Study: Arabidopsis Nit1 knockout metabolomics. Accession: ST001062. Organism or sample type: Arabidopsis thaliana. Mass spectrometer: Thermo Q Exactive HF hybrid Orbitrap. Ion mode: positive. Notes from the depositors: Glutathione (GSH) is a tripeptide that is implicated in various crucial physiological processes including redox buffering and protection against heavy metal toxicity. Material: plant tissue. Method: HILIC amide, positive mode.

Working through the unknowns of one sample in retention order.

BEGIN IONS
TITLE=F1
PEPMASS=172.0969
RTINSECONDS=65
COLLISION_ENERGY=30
67.054 4
70.065 57 C4H8N+
72.045 14 C3H6NO+
73.048 5
84.089 3
89.071 23
90.074 11
109.101 8
112.076 100 C6H10NO+ (C2H4O2 lost)
130.086 27 C6H12NO2+ (C2H2O lost)
140.071 16 C7H10NO2+ (CH4O lost)
172.097 52 C8H14NO3+ precursor
END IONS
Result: Ion C8H14NO3+, likely [M+H]+ of C8H13NO3; structure open. The spectrum may be mixed.

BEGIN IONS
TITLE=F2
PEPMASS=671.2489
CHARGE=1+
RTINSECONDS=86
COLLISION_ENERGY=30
83.100 1
117.870 2
147.066 1
205.048 2 C6H14KO5+
215.142 3 C15H19O+
215.167 6 C15H21N+•
304.222 2
364.208 2 C15H30N3O7+
377.092 9 C22H16KN3O+•
409.116 6 C20H22KN2O5+
461.455 1
499.150 6 C28H23N2O7+
595.230 2
639.222 38 C33H36KN4O7+ (CH4O lost)
671.247 100 C34H40KN4O8+ precursor
END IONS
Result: [M+K]+ of C34H40N4O8; best candidate, uncertain: C=CC1=C(C)C(Cc2[nH]c(C3c4[nH]c(CC5NC(=O)C(C)=C5CCO)c(C)c4C(=O)C3C(=O)OC)c(CCC(=O)O)c2C)NC1=O. Class: Tetrapyrroles and derivatives. This ion alone may not settle the call.

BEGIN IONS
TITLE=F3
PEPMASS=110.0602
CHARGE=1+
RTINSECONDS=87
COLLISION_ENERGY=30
80.049 1 C5H6N+ (CH2O lost)
82.065 3 C5H8N+ (CO lost)
83.983 1
92.050 1 C6H6N+ (H2O lost)
110.060 100 C6H8NO+ precursor
END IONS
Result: Ion C6H8NO+, likely [M+H]+ of C6H7NO; structure open.
Candidates for C6H7NO [M+H]+, with the chance of each: Cn1cccc1C=O (0.11); 3-Hydroxy-2-methylpyridine, Cc1ncccc1O (0.04); other (0.85)

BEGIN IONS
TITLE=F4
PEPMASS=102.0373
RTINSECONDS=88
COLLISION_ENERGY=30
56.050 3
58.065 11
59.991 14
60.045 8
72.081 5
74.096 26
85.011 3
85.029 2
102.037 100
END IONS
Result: Ion C4H8NS+, likely [M+H]+ of C4H7NS; structure open. The spectrum may be mixed.

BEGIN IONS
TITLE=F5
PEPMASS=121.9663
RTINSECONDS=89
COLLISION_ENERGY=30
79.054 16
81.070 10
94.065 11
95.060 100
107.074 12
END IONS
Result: No annotation. The spectrum may be mixed.

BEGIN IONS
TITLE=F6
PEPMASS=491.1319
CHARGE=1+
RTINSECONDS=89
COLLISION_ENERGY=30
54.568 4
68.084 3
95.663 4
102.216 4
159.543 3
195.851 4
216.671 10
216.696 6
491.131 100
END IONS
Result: Ion formula C22H28KO10+; adduct and structure open. This ion alone may not settle the call.

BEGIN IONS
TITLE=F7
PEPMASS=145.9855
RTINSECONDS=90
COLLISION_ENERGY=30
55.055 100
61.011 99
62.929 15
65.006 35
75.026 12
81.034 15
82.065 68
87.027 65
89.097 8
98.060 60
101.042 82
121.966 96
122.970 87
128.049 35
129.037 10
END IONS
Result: No annotation. The spectrum may be mixed.

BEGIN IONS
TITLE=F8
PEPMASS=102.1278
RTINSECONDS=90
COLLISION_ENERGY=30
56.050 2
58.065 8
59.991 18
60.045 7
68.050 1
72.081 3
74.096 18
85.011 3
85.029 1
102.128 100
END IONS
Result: Ion formula C6H16N+; adduct and structure open. The spectrum may be mixed.

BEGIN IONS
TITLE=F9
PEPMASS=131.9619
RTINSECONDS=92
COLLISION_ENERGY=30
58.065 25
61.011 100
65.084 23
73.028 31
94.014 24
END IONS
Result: Not annotated. The spectrum may be mixed.

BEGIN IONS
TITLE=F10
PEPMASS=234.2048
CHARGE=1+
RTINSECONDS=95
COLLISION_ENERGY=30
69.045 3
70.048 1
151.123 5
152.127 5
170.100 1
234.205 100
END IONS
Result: Ion formula C15H25N2+; adduct and structure open. The selected precursor is its M+1 isotope peak.

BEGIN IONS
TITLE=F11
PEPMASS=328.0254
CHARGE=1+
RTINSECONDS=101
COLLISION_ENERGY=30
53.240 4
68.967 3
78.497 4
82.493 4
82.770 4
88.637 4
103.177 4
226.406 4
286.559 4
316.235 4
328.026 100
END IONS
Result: Ion formula C11H15KNO6S+; adduct and structure open. This ion alone may not settle the call.

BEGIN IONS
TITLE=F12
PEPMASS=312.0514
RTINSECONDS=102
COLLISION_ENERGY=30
51.919 1
56.913 1
73.028 1 C3H5O2+
140.069 1 C5H11NNaO2+
150.053 3 C6H9NNaO2+
165.993 4 C5H5NNaO2S+
181.177 1
183.032 1 C5H11O5S+
220.270 1
268.062 17 C10H15NNaO4S+ (CO2 lost)
282.041 3 C10H13NNaO5S+ (CH2O lost)
294.041 1 C11H13NNaO5S+ (H2O lost)
312.051 100 C11H15NNaO6S+ precursor
END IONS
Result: Ion C11H15NNaO6S+, likely [M+Na]+ of C11H15NO6S; structure open. Class: Carboxylic acids and derivatives. This ion alone may not settle the call.

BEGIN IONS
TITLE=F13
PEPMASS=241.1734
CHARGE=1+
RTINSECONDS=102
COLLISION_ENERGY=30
74.006 10 C2H4NS+
83.086 6 C6H11+
86.096 1 C5H12N+
107.085 1
111.092 2 C6H11N2+
156.084 8 C8H14NS+ (C5H11N lost)
159.095 11 C7H15N2S+ (C6H10 lost)
159.813 1
204.838 1
215.140 4
241.173 100 C13H25N2S+ precursor
END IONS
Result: Best ion formula, uncertain: C13H25N2S+.
Candidates for C13H24N2S [M+H]+, with the chance of each: N,N'-Dicyclohexylthiourea, S=C(NC1CCCCC1)NC1CCCCC1 (0.20); 8-cyclohexyl-1-thia-4,8-diazaspiro[4.5]decane, C1CCC(N2CCC3(CC2)NCCS3)CC1 (0.03); other (0.77)

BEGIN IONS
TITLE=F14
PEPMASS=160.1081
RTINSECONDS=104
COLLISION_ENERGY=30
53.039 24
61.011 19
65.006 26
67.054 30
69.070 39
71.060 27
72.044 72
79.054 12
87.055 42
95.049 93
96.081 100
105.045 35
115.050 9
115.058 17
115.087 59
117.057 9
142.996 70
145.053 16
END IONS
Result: Formula candidates: C6H14N3O2+, score 0.37. Mass differences fit CH3NO to 115.087. Low-mass fragments fit 115.087 C5H11N2O+, 115.050 C4H7N2O2+, 96.081 C6H10N+, 87.055 C3H7N2O+, 79.054 C6H7+, 72.044 C3H6NO+, 71.060 C3H7N2+, 69.070 C5H9+, 67.054 C5H7+, 53.039 C4H5+. The spectrum may be mixed.

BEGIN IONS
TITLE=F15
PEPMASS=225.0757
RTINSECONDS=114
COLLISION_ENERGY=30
67.054 5 C5H7+
91.054 14 C7H7+
95.049 53 C6H7O+
95.086 5 C7H11+
105.034 25 C7H5O+
119.049 47 C8H7O+
121.101 6
123.044 5 C7H7O2+
137.060 8 C8H9O2+ (C3H4O3 lost)
137.096 10 C9H13O+ (C2O4 lost)
147.044 100 C9H7O2+ (C2H6O3 lost)
147.117 5
149.096 24
165.091 7
165.127 5
179.070 18 C10H11O3+ (CH2O2 lost)
189.128 16
207.138 14
END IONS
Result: Ion C11H13O5+, likely [M+H]+ of C11H12O5; structure open. The spectrum may be mixed.

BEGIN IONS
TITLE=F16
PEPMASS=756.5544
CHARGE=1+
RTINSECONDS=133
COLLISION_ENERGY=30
86.096 8 C5H12N+
125.000 4
184.073 100 C5H15NO4P+
756.554 4 C42H79NO8P+ precursor
END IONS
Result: Ion C42H79NO8P+, likely [M+H]+ of C42H78NO8P; structure open. Class: Glycerophospholipids.

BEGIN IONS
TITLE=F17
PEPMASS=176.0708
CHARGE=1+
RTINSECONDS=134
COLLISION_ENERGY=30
117.057 7
132.081 100 C9H10N+ (CO2 lost)
158.060 9 C10H8NO+ (H2O lost)
176.071 30 C10H10NO2+ precursor
END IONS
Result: [M+H]+ of C10H9NO2; a weak lead is 1-Methylindole-3-carboxylic acid, Cn1cc(C(=O)O)c2ccccc21 or something close to it. Class: Indoles and derivatives.
Candidates for C10H9NO2 [M+H]+, with the chance of each: 1-Methylindole-3-carboxylic acid, Cn1cc(C(=O)O)c2ccccc21 (0.26); other (0.74)

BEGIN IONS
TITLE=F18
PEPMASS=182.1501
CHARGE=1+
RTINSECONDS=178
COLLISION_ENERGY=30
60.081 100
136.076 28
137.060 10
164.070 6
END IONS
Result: Low-mass fragments fit 60.081 C3H10N+.

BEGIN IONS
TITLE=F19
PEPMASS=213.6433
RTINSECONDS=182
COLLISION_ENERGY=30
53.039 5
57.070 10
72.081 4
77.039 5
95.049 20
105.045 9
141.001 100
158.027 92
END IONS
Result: Unassigned. The spectrum may be mixed.

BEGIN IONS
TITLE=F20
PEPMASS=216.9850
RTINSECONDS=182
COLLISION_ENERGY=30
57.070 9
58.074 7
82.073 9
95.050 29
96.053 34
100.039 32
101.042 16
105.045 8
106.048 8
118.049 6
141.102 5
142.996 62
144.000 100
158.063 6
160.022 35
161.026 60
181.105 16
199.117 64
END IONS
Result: Unassigned.

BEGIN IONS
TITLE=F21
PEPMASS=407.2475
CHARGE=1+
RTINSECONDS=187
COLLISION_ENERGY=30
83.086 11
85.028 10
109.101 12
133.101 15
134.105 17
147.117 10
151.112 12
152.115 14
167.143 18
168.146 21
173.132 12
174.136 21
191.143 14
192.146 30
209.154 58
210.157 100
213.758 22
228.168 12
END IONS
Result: Best ion formula, uncertain: C19H36NO8+. The selected precursor is its M+1 isotope peak.

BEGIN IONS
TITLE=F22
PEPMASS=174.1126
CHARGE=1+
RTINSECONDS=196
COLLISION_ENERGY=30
60.045 10 C2H6NO+
69.070 4
72.045 12 C3H6NO+
84.044 4 C4H6NO+ (C4H10O2 lost)
86.097 100 C5H12N+ (C3H4O3 lost)
90.055 3
97.029 7 C5H5O2+ (C3H11NO lost)
114.055 87 C5H8NO2+ (C3H8O lost)
128.071 14 C6H10NO2+ (C2H6O lost)
128.107 59 C7H14NO+ (CH2O2 lost)
132.066 4
132.102 21 C6H14NO2+ (C2H2O lost)
146.060 3
156.066 13
156.102 3
174.113 4 C8H16NO3+ precursor
END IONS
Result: Best ion formula, uncertain: C8H16NO3+. The call may need more than this one scan.

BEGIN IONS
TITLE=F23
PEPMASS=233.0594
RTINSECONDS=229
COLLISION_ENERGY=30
76.039 18 C2H6NO2+
84.044 36 C4H6NO+
112.022 17 C5H6NS+
113.024 6
114.037 41 C5H8NS+
116.017 6 C4H6NOS+
130.032 74 C5H8NOS+
140.016 19 C6H6NOS+ (C2H7NO3 lost)
141.020 11
143.027 8 C5H7N2OS+ (C3H6O3 lost)
158.027 10 C6H8NO2S+ (C2H5NO2 lost)
159.031 13
169.061 48 C7H9N2O3+ (CH4OS lost)
186.022 13 C7H8NO3S+ (CH5NO lost)
187.025 100
187.053 11
215.049 27 C8H11N2O3S+ (H2O lost)
233.059 49 C8H13N2O4S+ precursor
END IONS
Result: Ion formula C8H13N2O4S+; adduct and structure open. Class: Carboxylic acids and derivatives.

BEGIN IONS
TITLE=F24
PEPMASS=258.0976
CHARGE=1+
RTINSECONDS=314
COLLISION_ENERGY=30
96.044 100 C5H6NO+
END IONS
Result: Best ion formula, uncertain: C11H16NO6+. A better scan would help confirm this.

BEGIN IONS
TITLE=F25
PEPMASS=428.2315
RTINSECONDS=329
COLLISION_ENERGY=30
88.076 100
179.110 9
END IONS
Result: Formula candidates: C18H38NO8S+, score 0.43. Low-mass fragments fit 88.076 C4H10NO+. The spectrum may be mixed.
